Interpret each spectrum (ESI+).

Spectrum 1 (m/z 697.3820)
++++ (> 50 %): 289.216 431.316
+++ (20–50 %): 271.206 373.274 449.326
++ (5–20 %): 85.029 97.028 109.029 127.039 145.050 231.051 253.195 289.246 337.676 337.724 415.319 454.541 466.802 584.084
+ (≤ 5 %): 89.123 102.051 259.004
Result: Small ions: 145.050 C6H9O4+, 127.039 C6H7O3+, 97.028 C5H5O2+. No confident formula. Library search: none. RT = 5.6 min

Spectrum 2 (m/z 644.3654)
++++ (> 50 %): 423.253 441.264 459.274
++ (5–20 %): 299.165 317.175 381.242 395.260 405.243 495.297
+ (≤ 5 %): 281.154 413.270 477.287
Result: No confident formula. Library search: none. RT = 5.9 min

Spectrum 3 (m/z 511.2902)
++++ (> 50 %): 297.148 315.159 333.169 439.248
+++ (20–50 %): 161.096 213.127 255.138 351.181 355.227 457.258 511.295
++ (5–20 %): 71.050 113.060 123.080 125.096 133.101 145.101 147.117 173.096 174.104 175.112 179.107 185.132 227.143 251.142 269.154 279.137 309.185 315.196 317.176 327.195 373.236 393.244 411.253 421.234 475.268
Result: Ion formula probably C27H43O9+. (p = 0.88). RT = 6.0 min.
Assigned peaks: m/z 71.050 C4H7O+; m/z 113.060 C6H9O2+; m/z 123.080 C8H11O+; m/z 125.096 C8H13O+; m/z 133.101 C10H13+; m/z 145.101 C11H13+; m/z 147.117 C11H15+; m/z 161.096 C11H13O+; m/z 173.096 C12H13O+; m/z 174.104 C12H14O+•; m/z 175.112 C12H15O+; m/z 179.107 C11H15O2+; m/z 185.132 C14H17+; m/z 213.127 C15H17O+; m/z 227.143 C16H19O+; m/z 251.142 C18H19O+; m/z 255.138 C17H19O2+; m/z 269.154 C18H21O2+; m/z 279.137 C19H19O2+; m/z 315.196 C20H27O3+; m/z 317.176 C19H25O4+; m/z 333.169 C19H25O5+; m/z 351.181 C19H27O6+; m/z 393.244 C26H33O3+; m/z 411.253 C26H35O4+; m/z 439.248 C27H35O5+; m/z 457.258 C27H37O6+; m/z 511.295 C27H43O9+ (precursor)

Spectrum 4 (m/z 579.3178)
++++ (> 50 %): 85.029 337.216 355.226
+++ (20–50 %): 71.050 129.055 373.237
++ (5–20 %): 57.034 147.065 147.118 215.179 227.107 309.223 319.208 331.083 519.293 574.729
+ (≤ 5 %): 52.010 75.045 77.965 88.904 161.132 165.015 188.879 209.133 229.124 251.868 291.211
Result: [M+H]+ of C31H46O10; a weak lead is CC(=O)OC1CC2(O)C3CCC4CC(OC5OC(C)C(O)C(O)C5O)CCC4(C)C3CCC2(C)C1C1=CC(=O)OC1 or something close to it. (p = 0.50). RT = 5.8 min.
Assigned peaks: m/z 57.034 C3H5O+; m/z 71.050 C4H7O+; m/z 75.045 C3H7O2+; m/z 85.029 C4H5O2+; m/z 129.055 C6H9O3+; m/z 147.065 C6H11O4+; m/z 147.118 C11H15+; m/z 161.132 C12H17+; m/z 209.133 C16H17+; m/z 215.179 C16H23+; m/z 227.107 C15H15O2+; m/z 291.211 C22H27+; m/z 337.216 C23H29O2+; m/z 355.226 C23H31O3+; m/z 373.237 C23H33O4+

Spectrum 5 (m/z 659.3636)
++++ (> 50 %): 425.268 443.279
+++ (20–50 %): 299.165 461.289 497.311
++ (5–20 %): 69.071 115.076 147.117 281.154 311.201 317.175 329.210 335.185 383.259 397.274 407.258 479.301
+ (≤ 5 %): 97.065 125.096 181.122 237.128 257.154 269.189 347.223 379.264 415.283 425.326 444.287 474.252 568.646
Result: Likely formula C33H54O13 ([M+H]+, ion C33H55O13+). Much of the strong signal is not assigned to this ion. RT = 6.1 min

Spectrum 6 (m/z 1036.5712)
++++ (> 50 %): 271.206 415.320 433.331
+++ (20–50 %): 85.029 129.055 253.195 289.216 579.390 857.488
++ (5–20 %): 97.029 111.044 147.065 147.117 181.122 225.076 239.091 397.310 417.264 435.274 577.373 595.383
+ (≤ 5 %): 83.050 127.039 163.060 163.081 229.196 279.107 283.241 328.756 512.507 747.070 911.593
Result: Ion formula probably C50H86NO21+. Another ion of the same compound would help confirm this. (p = 0.83). RT = 5.6 min.
Assigned peaks: m/z 85.029 C4H5O2+; m/z 97.029 C5H5O2+; m/z 111.044 C6H7O2+; m/z 127.039 C6H7O3+; m/z 129.055 C6H9O3+; m/z 147.065 C6H11O4+; m/z 147.117 C11H15+; m/z 181.122 C11H17O2+; m/z 225.076 C11H13O5+; m/z 229.196 C17H25+; m/z 239.091 C12H15O5+; m/z 253.195 C19H25+; m/z 271.206 C19H27O+; m/z 279.107 C11H19O8+; m/z 289.216 C19H29O2+; m/z 397.310 C27H41O2+; m/z 415.320 C27H43O3+; m/z 417.264 C25H37O5+; m/z 433.331 C27H45O4+; m/z 435.274 C25H39O6+; m/z 577.373 C33H53O8+; m/z 579.390 C33H55O8+; m/z 595.383 C33H55O9+; m/z 857.488 C44H73O16+

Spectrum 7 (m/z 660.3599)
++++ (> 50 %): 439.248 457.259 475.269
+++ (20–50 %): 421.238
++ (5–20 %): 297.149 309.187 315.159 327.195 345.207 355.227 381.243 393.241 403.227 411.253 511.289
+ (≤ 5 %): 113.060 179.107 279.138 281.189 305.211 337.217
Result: Composition C32H54NO13+; not identified further. A better scan would help confirm this. Much of the strong signal is not assigned to this ion. RT = 5.7 min

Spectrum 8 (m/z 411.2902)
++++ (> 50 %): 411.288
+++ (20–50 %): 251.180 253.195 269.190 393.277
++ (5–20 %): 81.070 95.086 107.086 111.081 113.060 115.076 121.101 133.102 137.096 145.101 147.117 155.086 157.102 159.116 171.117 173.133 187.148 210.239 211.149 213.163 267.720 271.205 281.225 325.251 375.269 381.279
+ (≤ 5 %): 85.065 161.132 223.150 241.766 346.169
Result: Ion formula probably C27H39O3+. (p = 0.78). RT = 5.4 min.
Assigned peaks: m/z 81.070 C6H9+; m/z 85.065 C5H9O+; m/z 95.086 C7H11+; m/z 107.086 C8H11+; m/z 111.081 C7H11O+; m/z 113.060 C6H9O2+; m/z 115.076 C6H11O2+; m/z 121.101 C9H13+; m/z 133.102 C10H13+; m/z 137.096 C9H13O+; m/z 145.101 C11H13+; m/z 147.117 C11H15+; m/z 155.086 C12H11+; m/z 157.102 C12H13+; m/z 159.116 C12H15+; m/z 161.132 C12H17+; m/z 171.117 C13H15+; m/z 173.133 C13H17+; m/z 187.148 C14H19+; m/z 211.149 C16H19+; m/z 213.163 C16H21+; m/z 251.180 C19H23+; m/z 253.195 C19H25+; m/z 269.190 C19H25O+; m/z 271.205 C19H27O+; m/z 375.269 C27H35O+; m/z 381.279 C26H37O2+; m/z 411.288 C27H39O3+ (precursor)

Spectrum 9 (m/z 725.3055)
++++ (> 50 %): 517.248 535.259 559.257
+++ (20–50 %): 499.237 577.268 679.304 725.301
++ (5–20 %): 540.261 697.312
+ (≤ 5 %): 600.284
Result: Mass differences fit CO to 697.312. Formula candidates: C39H46N2NaO10+ (score 0.61, explains 86%); C41H45N2O10+ (score 0.08, explains 86%). The first would be C39H46N2O10 as [M+Na]+. Under C39H46N2NaO10+: fragments: 697.312 C38H46N2NaO9+, 577.268 C34H38N2NaO5+, 559.257 C34H36N2NaO4+, 540.261 C30H38NO8+, 535.259 C34H35N2O4+, 499.237 C32H32N2NaO2+. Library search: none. RT = 6.1 min

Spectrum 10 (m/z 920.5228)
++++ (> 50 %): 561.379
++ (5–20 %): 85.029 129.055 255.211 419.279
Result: Likely formula C45H74O18 ([M+NH4]+, ion C45H78NO18+). (p = 0.74). RT = 5.7 min.
Assigned peaks: m/z 85.029 C4H5O2+; m/z 129.055 C6H9O3+; m/z 255.211 C19H27+; m/z 419.279 C25H39O5+; m/z 561.379 C33H53O7+

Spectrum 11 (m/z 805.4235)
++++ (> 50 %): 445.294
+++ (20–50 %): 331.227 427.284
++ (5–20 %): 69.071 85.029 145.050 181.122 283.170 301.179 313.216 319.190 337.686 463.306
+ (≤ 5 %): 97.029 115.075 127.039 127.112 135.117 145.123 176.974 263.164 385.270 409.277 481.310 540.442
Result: Likely formula C39H64O17 ([M+H]+, ion C39H65O17+). Likely class: Steroids and steroid derivatives. (p = 0.87). RT = 6.0 min.
Assigned peaks: m/z 69.071 C5H9+; m/z 85.029 C4H5O2+; m/z 115.075 C6H11O2+; m/z 127.112 C8H15O+; m/z 145.050 C6H9O4+; m/z 181.122 C11H17O2+; m/z 283.170 C19H23O2+; m/z 301.179 C19H25O3+; m/z 313.216 C21H29O2+; m/z 319.190 C19H27O4+; m/z 331.227 C21H31O3+; m/z 427.284 C27H39O4+; m/z 445.294 C27H41O5+; m/z 463.306 C27H43O6+

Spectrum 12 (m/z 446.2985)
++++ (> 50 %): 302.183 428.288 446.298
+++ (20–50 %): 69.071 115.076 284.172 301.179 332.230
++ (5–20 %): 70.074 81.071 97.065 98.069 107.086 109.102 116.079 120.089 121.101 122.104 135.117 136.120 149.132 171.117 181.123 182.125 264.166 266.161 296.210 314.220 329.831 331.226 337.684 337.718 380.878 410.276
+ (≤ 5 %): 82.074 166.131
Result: Composition C27H41O5+; not identified further. The selected precursor is its M+1 isotope peak. RT = 6.1 min

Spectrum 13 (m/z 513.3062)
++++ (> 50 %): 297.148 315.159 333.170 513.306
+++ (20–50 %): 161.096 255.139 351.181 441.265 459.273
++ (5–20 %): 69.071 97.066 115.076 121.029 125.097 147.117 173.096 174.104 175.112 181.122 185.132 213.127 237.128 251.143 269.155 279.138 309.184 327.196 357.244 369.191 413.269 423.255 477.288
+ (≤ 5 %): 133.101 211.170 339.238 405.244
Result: Ion formula probably C27H45O9+. RT = 6.2 min

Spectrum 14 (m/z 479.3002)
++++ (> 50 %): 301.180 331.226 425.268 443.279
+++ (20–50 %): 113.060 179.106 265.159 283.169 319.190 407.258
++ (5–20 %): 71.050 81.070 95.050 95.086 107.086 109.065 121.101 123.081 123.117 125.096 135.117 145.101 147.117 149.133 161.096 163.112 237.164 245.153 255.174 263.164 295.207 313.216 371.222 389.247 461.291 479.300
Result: Likely formula C27H42O7 ([M+H]+, ion C27H43O7+). (p = 0.81). RT = 6.1 min.
Assigned peaks: m/z 71.050 C4H7O+; m/z 81.070 C6H9+; m/z 95.050 C6H7O+; m/z 95.086 C7H11+; m/z 107.086 C8H11+; m/z 109.065 C7H9O+; m/z 113.060 C6H9O2+; m/z 121.101 C9H13+; m/z 123.081 C8H11O+; m/z 123.117 C9H15+; m/z 125.096 C8H13O+; m/z 135.117 C10H15+; m/z 145.101 C11H13+; m/z 147.117 C11H15+; m/z 149.133 C11H17+; m/z 161.096 C11H13O+; m/z 163.112 C11H15O+; m/z 179.106 C11H15O2+; m/z 237.164 C18H21+; m/z 245.153 C16H21O2+; m/z 255.174 C18H23O+; m/z 263.164 C16H23O3+; m/z 301.180 C19H25O3+; m/z 313.216 C21H29O2+; m/z 319.190 C19H27O4+; m/z 331.226 C21H31O3+; m/z 389.247 C27H33O2+; m/z 407.258 C27H35O3+; m/z 425.268 C27H37O4+; m/z 443.279 C27H39O5+; m/z 461.291 C27H41O6+; m/z 479.300 C27H43O7+ (precursor)

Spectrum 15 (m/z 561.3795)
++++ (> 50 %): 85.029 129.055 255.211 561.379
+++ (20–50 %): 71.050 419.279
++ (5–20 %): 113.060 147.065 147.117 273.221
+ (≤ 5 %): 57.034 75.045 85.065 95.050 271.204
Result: Likely formula C33H52O7 ([M+H]+, ion C33H53O7+). (p = 0.86). RT = 5.6 min.
Assigned peaks: m/z 57.034 C3H5O+; m/z 71.050 C4H7O+; m/z 85.029 C4H5O2+; m/z 95.050 C6H7O+; m/z 113.060 C6H9O2+; m/z 129.055 C6H9O3+; m/z 147.065 C6H11O4+; m/z 147.117 C11H15+; m/z 255.211 C19H27+; m/z 273.221 C19H29O+; m/z 419.279 C25H39O5+; m/z 561.379 C33H53O7+ (precursor)
Candidates for C33H52O7 [M+H]+, with the chance of each: C=C1CCC2(OC1)OC1CC3C4CCC5CC(OC6OC(C)C(O)C(O)C6O)CCC5(C)C4CCC3(C)C1C2C (in silico): 0.11; other: 0.89

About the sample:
Species: Rohdea japonica
Instrument: Orbitrap Fusion
Material: leaf
Setting: botanical garden, adult live plants
Dataset: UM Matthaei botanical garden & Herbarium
Tags: Plant peptides
MassIVE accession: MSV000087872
